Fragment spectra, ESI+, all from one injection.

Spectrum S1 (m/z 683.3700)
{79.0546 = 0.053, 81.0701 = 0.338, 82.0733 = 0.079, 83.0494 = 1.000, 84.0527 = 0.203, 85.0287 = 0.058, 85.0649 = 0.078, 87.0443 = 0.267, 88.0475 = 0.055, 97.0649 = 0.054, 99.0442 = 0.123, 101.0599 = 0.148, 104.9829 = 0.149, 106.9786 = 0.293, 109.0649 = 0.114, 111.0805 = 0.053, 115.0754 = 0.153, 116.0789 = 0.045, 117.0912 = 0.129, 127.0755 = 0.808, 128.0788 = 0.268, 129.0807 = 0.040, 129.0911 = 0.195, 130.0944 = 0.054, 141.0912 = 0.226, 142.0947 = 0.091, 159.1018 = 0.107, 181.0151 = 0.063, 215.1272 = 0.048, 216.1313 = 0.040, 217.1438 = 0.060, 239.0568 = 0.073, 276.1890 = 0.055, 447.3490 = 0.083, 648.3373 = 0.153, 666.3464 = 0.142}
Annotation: By mass alone: 159.1018 C8H15O3+, 141.0912 C8H13O2+, 129.0911 C7H13O2+, 127.0755 C7H11O2+, 117.0912 C6H13O2+, 115.0754 C6H11O2+, 111.0805 C7H11O+, 109.0649 C7H9O+, 101.0599 C5H9O2+, 99.0442 C5H7O2+, 97.0649 C6H9O+, 87.0443 C4H7O2+, 85.0649 C5H9O+, 85.0287 C4H5O2+, 83.0494 C5H7O+, 81.0701 C6H9+, 79.0546 C6H7+. Ranked ion formulas (unconfirmed): C41H51N2O7+ 0.28; C29H55N4O14+ 0.18. RT = 478 s

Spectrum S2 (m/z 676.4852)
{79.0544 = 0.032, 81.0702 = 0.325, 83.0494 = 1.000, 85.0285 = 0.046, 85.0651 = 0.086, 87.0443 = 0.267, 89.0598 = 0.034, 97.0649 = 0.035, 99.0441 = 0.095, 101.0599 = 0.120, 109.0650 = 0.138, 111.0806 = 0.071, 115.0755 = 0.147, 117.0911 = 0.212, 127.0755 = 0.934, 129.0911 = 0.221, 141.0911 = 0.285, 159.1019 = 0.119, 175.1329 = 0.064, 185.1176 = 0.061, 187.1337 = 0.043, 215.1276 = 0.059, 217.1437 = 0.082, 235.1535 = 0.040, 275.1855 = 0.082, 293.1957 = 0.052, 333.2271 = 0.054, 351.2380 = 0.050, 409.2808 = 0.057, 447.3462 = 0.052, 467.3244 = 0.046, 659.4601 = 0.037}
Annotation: Likely formula C32H66O13 ([M+NH4]+, ion C32H70NO13+). RT = 473 s.
Fragment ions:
- 81.0702: C6H9+
- 83.0494: C5H7O+
- 85.0285: C4H5O2+
- 85.0651: C5H9O+
- 87.0443: C4H7O2+
- 99.0441: C5H7O2+
- 101.0599: C5H9O2+
- 109.0650: C7H9O+
- 111.0806: C7H11O+
- 115.0755: C6H11O2+
- 117.0911: C6H13O2+
- 127.0755: C7H11O2+
- 129.0911: C7H13O2+
- 141.0911: C8H13O2+
- 159.1019: C8H15O3+
- 175.1329: C9H19O3+
- 185.1176: C10H17O3+
- 187.1337: C10H19O3+
- 215.1276: C11H19O4+
- 217.1437: C11H21O4+
- 235.1535: C11H23O5+
- 275.1855: C14H27O5+
- 293.1957: C14H29O6+
- 333.2271: C17H33O6+
- 351.2380: C17H35O7+

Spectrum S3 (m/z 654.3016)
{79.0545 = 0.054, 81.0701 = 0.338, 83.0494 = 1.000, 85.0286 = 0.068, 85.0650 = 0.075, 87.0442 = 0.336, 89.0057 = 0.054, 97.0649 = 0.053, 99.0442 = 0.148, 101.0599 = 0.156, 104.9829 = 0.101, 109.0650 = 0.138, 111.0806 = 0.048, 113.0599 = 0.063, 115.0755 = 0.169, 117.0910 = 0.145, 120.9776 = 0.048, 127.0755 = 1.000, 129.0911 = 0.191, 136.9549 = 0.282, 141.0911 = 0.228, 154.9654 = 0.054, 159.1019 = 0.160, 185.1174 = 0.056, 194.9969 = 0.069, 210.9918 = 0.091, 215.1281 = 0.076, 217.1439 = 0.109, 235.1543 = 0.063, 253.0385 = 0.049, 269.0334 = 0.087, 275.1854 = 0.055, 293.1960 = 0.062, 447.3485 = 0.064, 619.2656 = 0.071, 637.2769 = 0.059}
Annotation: By mass alone: 159.1019 C8H15O3+, 141.0911 C8H13O2+, 129.0911 C7H13O2+, 127.0755 C7H11O2+, 117.0910 C6H13O2+, 115.0755 C6H11O2+, 113.0599 C6H9O2+, 109.0650 C7H9O+, 101.0599 C5H9O2+, 99.0442 C5H7O2+, 97.0649 C6H9O+, 87.0442 C4H7O2+, 85.0650 C5H9O+, 85.0286 C4H5O2+, 83.0494 C5H7O+, 81.0701 C6H9+, 79.0545 C6H7+. Ranked ion formulas (unconfirmed): C34H44N3O10+ 0.15; C25H54NO14P2+ 0.09. RT = 493 s

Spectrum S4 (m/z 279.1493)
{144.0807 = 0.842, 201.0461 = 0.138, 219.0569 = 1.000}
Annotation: Ion formula C18H19N2O+; adduct and structure open. RT = 501 s

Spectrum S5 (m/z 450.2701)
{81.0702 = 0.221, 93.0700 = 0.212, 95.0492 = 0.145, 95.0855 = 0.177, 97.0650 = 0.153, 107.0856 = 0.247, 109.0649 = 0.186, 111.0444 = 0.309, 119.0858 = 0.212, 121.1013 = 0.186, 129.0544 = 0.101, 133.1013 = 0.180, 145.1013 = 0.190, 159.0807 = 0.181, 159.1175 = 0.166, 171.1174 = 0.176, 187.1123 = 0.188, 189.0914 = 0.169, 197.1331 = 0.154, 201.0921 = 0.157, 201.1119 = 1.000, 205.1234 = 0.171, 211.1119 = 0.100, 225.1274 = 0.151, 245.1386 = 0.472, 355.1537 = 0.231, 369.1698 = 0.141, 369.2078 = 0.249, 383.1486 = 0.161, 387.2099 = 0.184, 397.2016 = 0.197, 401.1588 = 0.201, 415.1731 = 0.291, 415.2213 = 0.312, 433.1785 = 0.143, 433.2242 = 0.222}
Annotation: Best ion formula, uncertain: C21H40NO9+. A better scan would help confirm this. RT = 487 s.
Fragment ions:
- 81.0702: C6H9+
- 93.0700: C7H9+
- 95.0492: C6H7O+
- 95.0855: C7H11+
- 97.0650: C6H9O+
- 107.0856: C8H11+
- 109.0649: C7H9O+
- 111.0444: C6H7O2+
- 119.0858: C9H11+
- 121.1013: C9H13+
- 129.0544: C6H9O3+
- 133.1013: C10H13+
- 145.1013: C11H13+
- 159.0807: C11H11O+
- 159.1175: C12H15+
- 171.1174: C13H15+
- 187.1123: C13H15O+
- 189.0914: C12H13O2+
- 197.1331: C15H17+
- 201.0921: C13H13O2+
- 201.1119: C10H17O4+
- 205.1234: C13H17O2+
- 211.1119: C15H15O+
- 225.1274: C16H17O+
- 245.1386: C12H21O5+

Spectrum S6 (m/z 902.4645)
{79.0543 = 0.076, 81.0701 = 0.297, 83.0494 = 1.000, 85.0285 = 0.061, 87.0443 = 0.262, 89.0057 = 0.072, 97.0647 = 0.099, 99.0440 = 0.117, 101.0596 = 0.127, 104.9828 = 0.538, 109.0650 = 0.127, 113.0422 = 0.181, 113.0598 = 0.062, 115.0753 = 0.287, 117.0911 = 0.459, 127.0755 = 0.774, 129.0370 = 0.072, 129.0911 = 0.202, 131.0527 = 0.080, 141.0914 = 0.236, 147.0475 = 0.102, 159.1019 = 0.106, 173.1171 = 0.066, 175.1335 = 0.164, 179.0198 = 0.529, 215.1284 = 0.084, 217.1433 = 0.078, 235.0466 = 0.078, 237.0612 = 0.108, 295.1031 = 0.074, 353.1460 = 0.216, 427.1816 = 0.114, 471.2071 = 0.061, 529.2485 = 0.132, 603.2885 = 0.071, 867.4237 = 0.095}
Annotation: By mass alone: 173.1171 C9H17O3+, 159.1019 C8H15O3+, 141.0914 C8H13O2+, 129.0911 C7H13O2+, 127.0755 C7H11O2+, 117.0911 C6H13O2+, 115.0753 C6H11O2+, 113.0598 C6H9O2+, 109.0650 C7H9O+, 101.0596 C5H9O2+, 99.0440 C5H7O2+, 97.0647 C6H9O+, 87.0443 C4H7O2+, 85.0285 C4H5O2+, 83.0494 C5H7O+, 81.0701 C6H9+, 79.0543 C6H7+. RT = 484 s

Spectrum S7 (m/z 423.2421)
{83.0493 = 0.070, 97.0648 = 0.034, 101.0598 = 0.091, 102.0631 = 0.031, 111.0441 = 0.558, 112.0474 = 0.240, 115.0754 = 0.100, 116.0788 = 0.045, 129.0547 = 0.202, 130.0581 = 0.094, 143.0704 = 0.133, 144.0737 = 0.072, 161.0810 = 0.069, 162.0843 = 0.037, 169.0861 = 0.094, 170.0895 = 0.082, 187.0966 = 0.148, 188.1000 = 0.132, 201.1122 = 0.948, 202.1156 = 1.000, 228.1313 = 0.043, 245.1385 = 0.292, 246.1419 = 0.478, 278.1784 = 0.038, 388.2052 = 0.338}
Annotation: Likely formula C19H32O9 ([M+NH4]+, ion C19H36NO9+). What was isolated is the M+1 isotope of that ion. RT = 491 s

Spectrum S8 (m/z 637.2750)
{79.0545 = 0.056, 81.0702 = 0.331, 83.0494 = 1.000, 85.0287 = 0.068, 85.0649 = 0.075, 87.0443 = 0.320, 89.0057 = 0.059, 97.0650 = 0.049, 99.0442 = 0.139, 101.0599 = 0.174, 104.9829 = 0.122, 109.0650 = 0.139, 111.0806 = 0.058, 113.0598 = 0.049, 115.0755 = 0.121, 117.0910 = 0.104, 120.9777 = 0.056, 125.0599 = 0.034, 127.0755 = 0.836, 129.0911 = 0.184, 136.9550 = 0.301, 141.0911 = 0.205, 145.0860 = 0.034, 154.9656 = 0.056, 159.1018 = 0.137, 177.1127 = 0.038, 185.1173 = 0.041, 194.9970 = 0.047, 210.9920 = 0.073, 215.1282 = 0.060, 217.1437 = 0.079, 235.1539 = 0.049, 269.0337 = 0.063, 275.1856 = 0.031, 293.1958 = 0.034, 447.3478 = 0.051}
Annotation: By mass alone: 159.1018 C8H15O3+, 141.0911 C8H13O2+, 129.0911 C7H13O2+, 127.0755 C7H11O2+, 117.0910 C6H13O2+, 115.0755 C6H11O2+, 111.0806 C7H11O+, 109.0650 C7H9O+, 101.0599 C5H9O2+, 99.0442 C5H7O2+, 87.0443 C4H7O2+, 85.0649 C5H9O+, 85.0287 C4H5O2+, 83.0494 C5H7O+, 81.0702 C6H9+, 79.0545 C6H7+. Ranked ion formulas (unconfirmed): C27H51KO12P+ 0.22; C25H51O14P2+ 0.12. RT = 484 s

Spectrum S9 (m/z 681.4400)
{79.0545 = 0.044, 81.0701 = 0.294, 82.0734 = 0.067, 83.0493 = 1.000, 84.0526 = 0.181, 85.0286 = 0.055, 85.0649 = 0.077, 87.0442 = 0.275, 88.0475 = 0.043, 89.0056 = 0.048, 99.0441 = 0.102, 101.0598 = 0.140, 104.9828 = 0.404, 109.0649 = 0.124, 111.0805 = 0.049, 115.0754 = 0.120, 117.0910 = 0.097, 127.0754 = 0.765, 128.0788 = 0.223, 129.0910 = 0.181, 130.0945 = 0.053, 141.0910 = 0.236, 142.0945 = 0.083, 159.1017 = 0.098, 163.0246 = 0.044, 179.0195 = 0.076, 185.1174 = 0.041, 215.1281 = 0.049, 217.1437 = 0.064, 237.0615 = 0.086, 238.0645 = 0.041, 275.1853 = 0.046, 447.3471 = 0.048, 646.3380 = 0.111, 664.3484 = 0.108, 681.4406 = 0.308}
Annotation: Likely formula C32H66O13 ([M+Na]+, ion C32H66NaO13+). This ion alone may not settle the call. RT = 474 s.
Fragment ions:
- 79.0545: C6H7+
- 81.0701: C6H9+
- 83.0493: C5H7O+
- 85.0286: C4H5O2+
- 85.0649: C5H9O+
- 87.0442: C4H7O2+
- 99.0441: C5H7O2+
- 101.0598: C5H9O2+
- 104.9828: C2HO5+
- 109.0649: C7H9O+
- 111.0805: C7H11O+
- 115.0754: C6H11O2+
- 117.0910: C6H13O2+
- 127.0754: C7H11O2+
- 129.0910: C7H13O2+
- 141.0910: C8H13O2+
- 159.1017: C8H15O3+
- 163.0246: C5H7O6+
- 179.0195: C5H7O7+
- 185.1174: C10H17O3+
- 215.1281: C11H19O4+
- 217.1437: C11H21O4+
- 237.0615: C8H13O8+
- 275.1853: C14H27O5+
- 681.4406: C32H66NaO13+ precursor

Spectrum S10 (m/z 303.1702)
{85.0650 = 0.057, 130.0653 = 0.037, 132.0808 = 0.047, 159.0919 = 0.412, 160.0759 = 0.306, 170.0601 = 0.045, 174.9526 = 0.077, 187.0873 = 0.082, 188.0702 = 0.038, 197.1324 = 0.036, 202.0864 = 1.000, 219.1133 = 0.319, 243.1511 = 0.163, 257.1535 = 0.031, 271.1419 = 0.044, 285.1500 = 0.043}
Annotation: [M+H]+ of C17H22N2O3; a weak lead is methyl (2R)-3-(1H-indol-3-yl)-2-(pentanoylamino)propanoate, CCCCC(=O)NC(Cc1c[nH]c2ccccc12)C(=O)OC or something close to it. Likely class: Carboxylic acids and derivatives. RT = 488 s.
Fragment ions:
- 85.0650: C5H9O+
- 132.0808: C9H10N+ (C8H13NO3 lost)
- 159.0919: C10H11N2+ (C7H12O3 lost)
- 160.0759: C10H10NO+ (C7H13NO2 lost)
- 170.0601: C11H8NO+ (C6H15NO2 lost)
- 187.0873: C11H11N2O+ (C6H12O2 lost)
- 202.0864: C12H12NO2+ (C5H11NO lost)
- 219.1133: C12H15N2O2+ (C5H8O lost)
Possible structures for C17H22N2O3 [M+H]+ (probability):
- methyl (2R)-3-(1H-indol-3-yl)-2-(pentanoylamino)propanoate, CCCCC(=O)NC(Cc1c[nH]c2ccccc12)C(=O)OC: 12%
- COC(=O)C(Cc1c[nH]c2ccccc12)NC(=O)CC(C)C: 8%
- not listed: 80%

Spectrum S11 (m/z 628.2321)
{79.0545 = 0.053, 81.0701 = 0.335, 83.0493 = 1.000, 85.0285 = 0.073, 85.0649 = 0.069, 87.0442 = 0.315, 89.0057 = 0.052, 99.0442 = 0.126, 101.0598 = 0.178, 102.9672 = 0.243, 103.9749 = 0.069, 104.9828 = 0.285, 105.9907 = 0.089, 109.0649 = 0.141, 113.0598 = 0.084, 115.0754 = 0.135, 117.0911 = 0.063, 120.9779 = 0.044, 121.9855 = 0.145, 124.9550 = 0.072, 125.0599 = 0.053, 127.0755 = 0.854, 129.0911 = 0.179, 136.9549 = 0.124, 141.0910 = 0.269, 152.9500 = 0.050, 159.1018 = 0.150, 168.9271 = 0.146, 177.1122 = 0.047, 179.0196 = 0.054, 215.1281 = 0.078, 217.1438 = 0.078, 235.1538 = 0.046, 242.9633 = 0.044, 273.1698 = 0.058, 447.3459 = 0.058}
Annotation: By mass alone: 159.1018 C8H15O3+, 141.0910 C8H13O2+, 129.0911 C7H13O2+, 127.0755 C7H11O2+, 125.0599 C7H9O2+, 117.0911 C6H13O2+, 115.0754 C6H11O2+, 113.0598 C6H9O2+, 109.0649 C7H9O+, 101.0598 C5H9O2+, 99.0442 C5H7O2+, 87.0442 C4H7O2+, 85.0649 C5H9O+, 85.0285 C4H5O2+, 83.0493 C5H7O+, 81.0701 C6H9+, 79.0545 C6H7+. RT = 495 s

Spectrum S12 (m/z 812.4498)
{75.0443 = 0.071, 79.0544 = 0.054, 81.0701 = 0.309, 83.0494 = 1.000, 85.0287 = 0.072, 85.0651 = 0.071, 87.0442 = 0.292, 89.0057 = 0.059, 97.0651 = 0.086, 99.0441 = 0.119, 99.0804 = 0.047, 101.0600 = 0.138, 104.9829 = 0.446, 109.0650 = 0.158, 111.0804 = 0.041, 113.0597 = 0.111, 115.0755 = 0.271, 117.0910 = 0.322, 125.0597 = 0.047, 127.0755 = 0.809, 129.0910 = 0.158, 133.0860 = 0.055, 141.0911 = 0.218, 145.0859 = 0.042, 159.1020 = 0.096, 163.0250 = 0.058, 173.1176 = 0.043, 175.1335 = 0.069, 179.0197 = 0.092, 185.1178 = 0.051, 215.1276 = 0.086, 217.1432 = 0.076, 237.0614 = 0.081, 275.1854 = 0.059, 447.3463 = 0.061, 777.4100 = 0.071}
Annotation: By mass alone: 159.1020 C8H15O3+, 141.0911 C8H13O2+, 133.0860 C6H13O3+, 129.0910 C7H13O2+, 127.0755 C7H11O2+, 117.0910 C6H13O2+, 115.0755 C6H11O2+, 113.0597 C6H9O2+, 109.0650 C7H9O+, 101.0600 C5H9O2+, 99.0441 C5H7O2+, 97.0651 C6H9O+, 87.0442 C4H7O2+, 85.0651 C5H9O+, 85.0287 C4H5O2+, 83.0494 C5H7O+, 81.0701 C6H9+, 79.0544 C6H7+, 75.0443 C3H7O2+. RT = 481 s

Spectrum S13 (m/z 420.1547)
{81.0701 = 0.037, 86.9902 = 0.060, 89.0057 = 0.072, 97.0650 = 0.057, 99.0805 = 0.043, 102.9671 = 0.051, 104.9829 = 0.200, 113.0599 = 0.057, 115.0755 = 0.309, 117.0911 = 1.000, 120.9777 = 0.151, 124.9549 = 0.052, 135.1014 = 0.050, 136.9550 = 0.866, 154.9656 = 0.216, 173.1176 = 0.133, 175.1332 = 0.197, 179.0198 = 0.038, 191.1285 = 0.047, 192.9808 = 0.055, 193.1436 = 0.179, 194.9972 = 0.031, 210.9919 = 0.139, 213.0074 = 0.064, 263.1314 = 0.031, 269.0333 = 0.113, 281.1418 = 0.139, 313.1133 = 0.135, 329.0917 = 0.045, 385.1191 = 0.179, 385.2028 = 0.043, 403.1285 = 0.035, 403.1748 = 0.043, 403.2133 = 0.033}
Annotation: Likely formula C15H30O6S3 ([M+NH4]+, ion C15H34NO6S3+). RT = 483 s.
Fragment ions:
- 86.9902: C3H3OS+
- 89.0057: C3H5OS+
- 97.0650: C6H9O+
- 99.0805: C6H11O+
- 102.9671: C3H3S2+
- 113.0599: C6H9O2+
- 115.0755: C6H11O2+
- 117.0911: C6H13O2+
- 124.9549: CHO5S+
- 135.1014: C6H15O3+
- 136.9550: C2HO5S+
- 154.9656: C2H3O6S+
- 173.1176: C9H17O3+
- 175.1332: C9H19O3+
- 191.1285: C9H19O4+
- 192.9808: C5H5O6S+
- 193.1436: C9H21O4+
- 281.1418: C12H25O5S+ (C3H9NOS2 lost)
- 313.1133: C12H25O5S2+ (C3H9NOS lost)
- 329.0917: C12H25O4S3+ (C3H9NO2 lost)

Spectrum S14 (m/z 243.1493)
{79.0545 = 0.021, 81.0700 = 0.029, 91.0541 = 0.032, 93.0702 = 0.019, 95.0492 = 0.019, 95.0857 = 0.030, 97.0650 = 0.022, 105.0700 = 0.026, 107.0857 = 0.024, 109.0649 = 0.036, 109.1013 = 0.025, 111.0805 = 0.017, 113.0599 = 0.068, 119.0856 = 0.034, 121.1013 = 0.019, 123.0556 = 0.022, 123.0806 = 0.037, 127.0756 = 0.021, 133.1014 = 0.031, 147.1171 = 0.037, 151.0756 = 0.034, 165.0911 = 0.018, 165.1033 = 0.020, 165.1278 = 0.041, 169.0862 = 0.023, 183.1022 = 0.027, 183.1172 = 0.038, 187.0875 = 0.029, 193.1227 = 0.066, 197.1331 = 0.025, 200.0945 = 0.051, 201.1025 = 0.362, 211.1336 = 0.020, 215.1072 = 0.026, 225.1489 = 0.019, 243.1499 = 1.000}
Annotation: Best ion formula, uncertain: C15H19N2O+. RT = 477 s.
Fragment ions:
- 79.0545: C6H7+ (C9H12N2O lost)
- 81.0700: C6H9+ (C9H10N2O lost)
- 91.0541: C7H7+ (C8H12N2O lost)
- 93.0702: C7H9+ (C8H10N2O lost)
- 95.0492: C6H7O+ (C9H12N2 lost)
- 95.0857: C7H11+ (C8H8N2O lost)
- 97.0650: C6H9O+ (C9H10N2 lost)
- 105.0700: C8H9+ (C7H10N2O lost)
- 107.0857: C8H11+ (C7H8N2O lost)
- 109.0649: C7H9O+ (C8H10N2 lost)
- 109.1013: C8H13+ (C7H6N2O lost)
- 111.0805: C7H11O+ (C8H8N2 lost)
- 119.0856: C9H11+ (C6H8N2O lost)
- 121.1013: C9H13+ (C6H6N2O lost)
- 123.0556: C6H7N2O+ (C9H12 lost)
- 123.0806: C8H11O+ (C7H8N2 lost)
- 133.1014: C10H13+ (C5H6N2O lost)
- 147.1171: C11H15+ (C4H4N2O lost)
- 165.1033: C9H13N2O+ (C6H6 lost)
- 165.1278: C11H17O+ (C4H2N2 lost)
- 183.1172: C14H15+ (CH4N2O lost)
- 187.0875: C11H11N2O+ (C4H8 lost)
- 200.0945: C12H12N2O+•
- 201.1025: C12H13N2O+ (C3H6 lost)
- 243.1499: C15H19N2O+ precursor

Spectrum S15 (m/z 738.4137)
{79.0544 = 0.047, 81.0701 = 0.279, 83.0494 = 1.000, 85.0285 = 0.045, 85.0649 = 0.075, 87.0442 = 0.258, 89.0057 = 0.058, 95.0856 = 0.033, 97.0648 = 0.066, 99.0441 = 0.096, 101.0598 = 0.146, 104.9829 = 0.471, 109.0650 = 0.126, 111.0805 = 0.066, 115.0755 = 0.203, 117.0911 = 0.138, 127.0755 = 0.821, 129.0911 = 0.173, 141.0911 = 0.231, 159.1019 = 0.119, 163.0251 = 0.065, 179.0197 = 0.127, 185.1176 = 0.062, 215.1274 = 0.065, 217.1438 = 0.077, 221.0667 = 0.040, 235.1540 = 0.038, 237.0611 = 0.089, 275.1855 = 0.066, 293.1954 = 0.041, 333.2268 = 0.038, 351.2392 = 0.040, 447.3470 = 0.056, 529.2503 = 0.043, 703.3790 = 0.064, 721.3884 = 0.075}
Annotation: By mass alone: 159.1019 C8H15O3+, 141.0911 C8H13O2+, 129.0911 C7H13O2+, 127.0755 C7H11O2+, 117.0911 C6H13O2+, 115.0755 C6H11O2+, 111.0805 C7H11O+, 109.0650 C7H9O+, 101.0598 C5H9O2+, 99.0441 C5H7O2+, 97.0648 C6H9O+, 87.0442 C4H7O2+, 85.0649 C5H9O+, 83.0494 C5H7O+, 81.0701 C6H9+. RT = 495 s

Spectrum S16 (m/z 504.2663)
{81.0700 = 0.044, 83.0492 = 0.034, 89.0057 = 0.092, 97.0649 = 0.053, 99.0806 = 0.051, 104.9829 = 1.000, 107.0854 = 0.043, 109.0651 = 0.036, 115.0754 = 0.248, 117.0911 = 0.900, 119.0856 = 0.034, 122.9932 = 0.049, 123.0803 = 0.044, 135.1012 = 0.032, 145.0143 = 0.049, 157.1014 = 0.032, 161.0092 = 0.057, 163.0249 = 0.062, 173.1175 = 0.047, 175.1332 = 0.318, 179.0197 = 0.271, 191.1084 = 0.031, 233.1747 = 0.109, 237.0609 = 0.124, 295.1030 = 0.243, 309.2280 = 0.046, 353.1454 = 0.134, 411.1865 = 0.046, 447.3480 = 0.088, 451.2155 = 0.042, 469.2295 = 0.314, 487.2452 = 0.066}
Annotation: Best ion formula, uncertain: C21H46NO8S2+. RT = 479 s.
Fragment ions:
- 81.0700: C6H9+
- 89.0057: C3H5OS+
- 97.0649: C6H9O+
- 99.0806: C6H11O+
- 107.0854: C8H11+
- 115.0754: C6H11O2+
- 117.0911: C6H13O2+
- 123.0803: C8H11O+
- 161.0092: C6H9OS2+
- 173.1175: C9H17O3+
- 175.1332: C9H19O3+
- 233.1747: C12H25O4+
- 309.2280: C15H33O6+ (C6H13NO2S2 lost)
- 411.1865: C18H35O6S2+ (C3H11NO2 lost)
- 469.2295: C21H41O7S2+ (H2O + NH3 lost)

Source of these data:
Source given for the study: environmental samples
MS platform: Q Exactive
Material: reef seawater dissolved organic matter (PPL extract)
Setting: coral reef, Moorea
Extract: solid-phase extraction (PPL)
Study: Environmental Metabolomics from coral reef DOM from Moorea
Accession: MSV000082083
